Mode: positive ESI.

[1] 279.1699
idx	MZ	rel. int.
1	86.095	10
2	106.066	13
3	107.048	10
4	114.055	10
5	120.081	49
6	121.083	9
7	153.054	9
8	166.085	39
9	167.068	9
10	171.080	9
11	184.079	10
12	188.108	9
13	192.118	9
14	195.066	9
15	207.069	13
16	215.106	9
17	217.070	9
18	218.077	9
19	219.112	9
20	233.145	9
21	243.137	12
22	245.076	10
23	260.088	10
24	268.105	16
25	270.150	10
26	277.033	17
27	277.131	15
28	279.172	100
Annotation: Ion C15H23N2O3+, likely [M+H]+ of C15H22N2O3; structure open. RT 148 s.

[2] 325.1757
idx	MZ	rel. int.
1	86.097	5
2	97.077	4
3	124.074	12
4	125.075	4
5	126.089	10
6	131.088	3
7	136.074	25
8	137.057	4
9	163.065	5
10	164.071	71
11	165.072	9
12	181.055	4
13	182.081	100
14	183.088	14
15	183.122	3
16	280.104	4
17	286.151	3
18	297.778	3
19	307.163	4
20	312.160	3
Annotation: Ion C16H25N2O5+, likely [M+H]+ of C16H24N2O5; structure open. A better scan would help confirm this. RT 150 s.
Peak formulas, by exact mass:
- m/z 86.097 C5H12N+
- m/z 97.077 C5H9N2+
- m/z 164.071 C9H10NO2+
- m/z 182.081 C9H12NO3+
- m/z 183.088 C9H13NO3+•
- m/z 307.163 C16H23N2O4+ loss of H2O

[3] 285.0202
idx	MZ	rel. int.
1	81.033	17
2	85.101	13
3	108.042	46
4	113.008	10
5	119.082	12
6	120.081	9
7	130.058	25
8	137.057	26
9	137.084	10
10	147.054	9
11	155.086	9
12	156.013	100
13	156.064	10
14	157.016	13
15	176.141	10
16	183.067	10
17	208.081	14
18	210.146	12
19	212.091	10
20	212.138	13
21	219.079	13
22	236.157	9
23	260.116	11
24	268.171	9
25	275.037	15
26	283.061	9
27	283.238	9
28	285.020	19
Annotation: Tentative composition C10H10ClN4O2S+. RT 151 s.

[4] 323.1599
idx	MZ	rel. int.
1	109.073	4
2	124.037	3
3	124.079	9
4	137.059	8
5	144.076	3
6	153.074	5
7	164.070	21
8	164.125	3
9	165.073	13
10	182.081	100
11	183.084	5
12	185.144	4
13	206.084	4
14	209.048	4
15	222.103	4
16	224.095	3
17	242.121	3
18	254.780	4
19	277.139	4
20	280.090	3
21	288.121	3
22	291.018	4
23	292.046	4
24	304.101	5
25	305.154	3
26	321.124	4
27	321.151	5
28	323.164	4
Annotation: Tentative composition C16H23N2O5+. A better scan would help confirm this. RT 151 s.
Peak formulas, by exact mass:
- m/z 137.059 C8H9O2+
- m/z 164.070 C9H10NO2+
- m/z 182.081 C9H12NO3+

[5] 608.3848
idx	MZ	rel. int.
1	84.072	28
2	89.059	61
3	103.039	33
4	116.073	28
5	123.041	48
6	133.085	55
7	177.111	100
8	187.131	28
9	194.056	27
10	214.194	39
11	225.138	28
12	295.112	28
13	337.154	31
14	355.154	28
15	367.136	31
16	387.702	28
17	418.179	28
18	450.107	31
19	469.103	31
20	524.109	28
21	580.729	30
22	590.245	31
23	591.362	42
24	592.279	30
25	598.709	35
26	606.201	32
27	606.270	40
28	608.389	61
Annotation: Small ions: 103.039 C4H7O3+, 89.059 C4H9O2+. Possible markers: 89.059 (polyethylene glycol unit). RT 154 s.

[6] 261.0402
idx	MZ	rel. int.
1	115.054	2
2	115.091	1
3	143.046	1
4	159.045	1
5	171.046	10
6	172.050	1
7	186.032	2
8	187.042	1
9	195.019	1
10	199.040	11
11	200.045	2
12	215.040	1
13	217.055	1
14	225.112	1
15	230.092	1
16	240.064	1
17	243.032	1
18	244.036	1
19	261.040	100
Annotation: The ion is C13H9O6+. A better scan would help confirm this. RT 155 s.

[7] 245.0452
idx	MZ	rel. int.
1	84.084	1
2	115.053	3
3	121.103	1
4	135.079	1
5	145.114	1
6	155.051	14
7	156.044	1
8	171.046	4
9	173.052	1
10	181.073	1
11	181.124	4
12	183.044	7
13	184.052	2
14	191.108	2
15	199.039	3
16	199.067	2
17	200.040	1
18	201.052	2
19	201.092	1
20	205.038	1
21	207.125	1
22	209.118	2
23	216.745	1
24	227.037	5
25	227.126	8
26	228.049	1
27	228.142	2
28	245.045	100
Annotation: The ion is C13H9O5+. RT 159 s.

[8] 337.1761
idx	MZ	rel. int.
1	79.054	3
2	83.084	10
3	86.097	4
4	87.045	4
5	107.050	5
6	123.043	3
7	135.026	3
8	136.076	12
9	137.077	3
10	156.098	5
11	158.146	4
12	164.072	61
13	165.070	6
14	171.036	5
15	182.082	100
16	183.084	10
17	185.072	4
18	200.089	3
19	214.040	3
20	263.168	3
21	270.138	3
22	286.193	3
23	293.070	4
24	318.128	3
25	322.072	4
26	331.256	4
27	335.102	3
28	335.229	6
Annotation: Ion C17H25N2O5+, likely [M+H]+ of C17H24N2O5; structure open. A better scan would help confirm this. RT 161 s.
Peak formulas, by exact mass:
- m/z 107.050 C7H7O+
- m/z 136.076 C8H10NO+
- m/z 165.070 C13H9+
- m/z 182.082 C9H12NO3+

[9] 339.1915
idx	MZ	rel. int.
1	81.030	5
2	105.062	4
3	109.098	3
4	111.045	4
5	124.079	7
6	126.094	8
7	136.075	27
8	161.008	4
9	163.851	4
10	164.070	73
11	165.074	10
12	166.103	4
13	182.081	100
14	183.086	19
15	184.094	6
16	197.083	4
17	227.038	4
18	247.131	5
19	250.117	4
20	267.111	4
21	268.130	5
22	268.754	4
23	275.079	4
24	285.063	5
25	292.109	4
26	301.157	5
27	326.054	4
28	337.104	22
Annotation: Tentative composition C17H27N2O5+. A better scan would help confirm this. RT 162 s.
Peak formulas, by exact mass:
- m/z 136.075 C8H10NO+
- m/z 164.070 C9H10NO2+
- m/z 182.081 C9H12NO3+
- m/z 247.131 C15H19O3+ loss of C2H8N2O2

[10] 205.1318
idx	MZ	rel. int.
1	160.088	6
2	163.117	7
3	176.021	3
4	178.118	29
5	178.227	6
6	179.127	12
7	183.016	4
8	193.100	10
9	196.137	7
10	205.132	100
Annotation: Tentative composition C10H18N2NaO+. A better scan would help confirm this. RT 168 s.

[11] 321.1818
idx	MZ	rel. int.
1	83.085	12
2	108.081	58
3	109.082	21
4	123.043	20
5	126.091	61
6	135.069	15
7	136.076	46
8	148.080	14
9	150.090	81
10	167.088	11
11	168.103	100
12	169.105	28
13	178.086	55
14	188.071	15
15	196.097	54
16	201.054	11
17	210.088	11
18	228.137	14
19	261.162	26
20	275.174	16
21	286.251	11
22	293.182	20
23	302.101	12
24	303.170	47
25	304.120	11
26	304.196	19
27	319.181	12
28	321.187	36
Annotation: Ion C17H25N2O4+, likely [M+H]+ of C17H24N2O4; structure open. RT 168 s.
Peak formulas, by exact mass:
- m/z 83.085 C6H11+
- m/z 108.081 C7H10N+
- m/z 123.043 C7H7O2+
- m/z 126.091 C7H12NO+
- m/z 136.076 C8H10NO+
- m/z 168.103 C9H14NO2+
- m/z 178.086 C10H12NO2+
- m/z 188.071 C11H10NO2+
- m/z 196.097 C10H14NO3+
- m/z 210.088 C11H14O4+•
- m/z 228.137 C15H18NO+ loss of C2H7NO3
- m/z 275.174 C16H23N2O2+ loss of CH2O2
- m/z 303.170 C17H23N2O3+ loss of H2O

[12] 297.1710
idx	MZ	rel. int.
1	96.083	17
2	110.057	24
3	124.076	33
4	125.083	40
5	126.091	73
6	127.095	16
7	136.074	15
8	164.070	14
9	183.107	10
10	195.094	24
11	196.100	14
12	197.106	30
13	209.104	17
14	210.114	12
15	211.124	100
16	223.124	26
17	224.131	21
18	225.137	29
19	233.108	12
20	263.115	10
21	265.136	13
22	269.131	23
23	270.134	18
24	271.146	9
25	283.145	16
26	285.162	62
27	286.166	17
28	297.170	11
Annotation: Small ions: 124.076 C7H10NO+. RT 169 s.

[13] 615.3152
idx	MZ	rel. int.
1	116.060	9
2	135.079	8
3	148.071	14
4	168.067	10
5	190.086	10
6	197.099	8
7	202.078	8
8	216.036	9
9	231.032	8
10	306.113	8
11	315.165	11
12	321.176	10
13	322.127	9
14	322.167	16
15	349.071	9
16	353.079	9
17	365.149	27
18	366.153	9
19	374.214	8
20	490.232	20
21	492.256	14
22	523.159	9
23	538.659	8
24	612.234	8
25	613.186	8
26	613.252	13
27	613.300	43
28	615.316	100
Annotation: Ion C33H44N4NaO6+, likely [M+Na]+ of C33H44N4O6; structure open. Likely class: Tetrapyrroles and derivatives. Another ion of the same compound would help confirm this. RT 171 s.
Peak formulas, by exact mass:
- m/z 148.071 C4H10N3O3+
- m/z 168.067 C9H9N2Na+•
- m/z 190.086 C11H12NO2+
- m/z 202.078 C16H10+•
- m/z 231.032 C4H8N4NaO6+
- m/z 306.113 C19H16NO3+
- m/z 349.071 C20H13O6+
- m/z 492.256 C27H37N2NaO5+•
- m/z 615.316 precursor

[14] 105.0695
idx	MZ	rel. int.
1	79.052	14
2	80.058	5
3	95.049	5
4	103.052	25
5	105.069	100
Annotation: The ion is C8H9+. A better scan would help confirm this. RT 171 s.

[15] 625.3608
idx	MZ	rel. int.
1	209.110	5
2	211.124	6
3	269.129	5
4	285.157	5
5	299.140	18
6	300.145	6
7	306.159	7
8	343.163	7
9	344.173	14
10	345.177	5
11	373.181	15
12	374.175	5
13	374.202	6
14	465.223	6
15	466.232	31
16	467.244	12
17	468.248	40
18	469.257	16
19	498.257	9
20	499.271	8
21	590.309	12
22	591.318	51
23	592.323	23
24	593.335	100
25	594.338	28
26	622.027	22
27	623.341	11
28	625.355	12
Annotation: Ion C34H49N4O7+, likely [M+H]+ of C34H48N4O7; structure open. A better scan would help confirm this. RT 173 s.
Peak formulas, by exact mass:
- m/z 211.124 C14H15N2+
- m/z 269.129 C16H17N2O2+
- m/z 299.140 C17H19N2O3+
- m/z 306.159 C19H20N3O+
- m/z 373.181 C25H25O3+
- m/z 374.175 C24H24NO3+
- m/z 466.232 C26H32N3O5+
- m/z 467.244 C28H35O6+
- m/z 468.248 C26H34N3O5+
- m/z 469.257 C28H37O6+
- m/z 498.257 C27H36N3O6+
- m/z 591.318 C33H43N4O6+ loss of CH6O
- m/z 593.335 C33H45N4O6+ loss of CH4O
- m/z 625.355 precursor

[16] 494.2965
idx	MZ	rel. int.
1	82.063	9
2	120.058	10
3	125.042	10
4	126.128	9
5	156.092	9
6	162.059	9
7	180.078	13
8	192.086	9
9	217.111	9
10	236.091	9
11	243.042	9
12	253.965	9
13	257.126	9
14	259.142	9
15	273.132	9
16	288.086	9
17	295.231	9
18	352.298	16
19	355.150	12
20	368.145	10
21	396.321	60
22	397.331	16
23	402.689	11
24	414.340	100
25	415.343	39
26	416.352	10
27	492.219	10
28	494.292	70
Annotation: Tentative composition C27H44NO5S+. A better scan would help confirm this. RT 173 s.

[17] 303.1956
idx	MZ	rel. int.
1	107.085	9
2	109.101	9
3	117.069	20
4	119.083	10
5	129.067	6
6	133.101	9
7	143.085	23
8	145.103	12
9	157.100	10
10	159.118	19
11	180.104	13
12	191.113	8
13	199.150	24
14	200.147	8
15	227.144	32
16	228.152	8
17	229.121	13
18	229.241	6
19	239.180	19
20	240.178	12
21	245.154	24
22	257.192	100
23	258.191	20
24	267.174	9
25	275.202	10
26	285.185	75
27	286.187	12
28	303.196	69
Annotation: The ion is C19H27O3+. RT 176 s.

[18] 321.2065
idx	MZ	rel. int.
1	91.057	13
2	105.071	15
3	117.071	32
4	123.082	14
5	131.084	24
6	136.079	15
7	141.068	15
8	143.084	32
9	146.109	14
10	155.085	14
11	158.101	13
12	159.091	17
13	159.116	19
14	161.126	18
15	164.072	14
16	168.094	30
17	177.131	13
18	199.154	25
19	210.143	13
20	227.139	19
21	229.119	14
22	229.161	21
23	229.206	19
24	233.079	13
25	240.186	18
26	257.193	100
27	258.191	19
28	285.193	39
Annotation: Tentative composition C19H29O4+. A better scan would help confirm this. Some main peaks are unassigned, so the spectrum may be mixed. RT 177 s.

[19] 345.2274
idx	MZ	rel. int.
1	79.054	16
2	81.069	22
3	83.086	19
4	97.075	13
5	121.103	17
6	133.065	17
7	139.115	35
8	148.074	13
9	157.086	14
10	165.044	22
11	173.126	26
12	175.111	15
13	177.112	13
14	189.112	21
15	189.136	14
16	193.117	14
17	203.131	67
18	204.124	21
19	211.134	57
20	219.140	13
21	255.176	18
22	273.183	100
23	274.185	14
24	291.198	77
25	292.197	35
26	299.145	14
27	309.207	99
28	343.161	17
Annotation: Ion C18H33O6+, likely [M+H]+ of C18H32O6; structure open. RT 177 s.
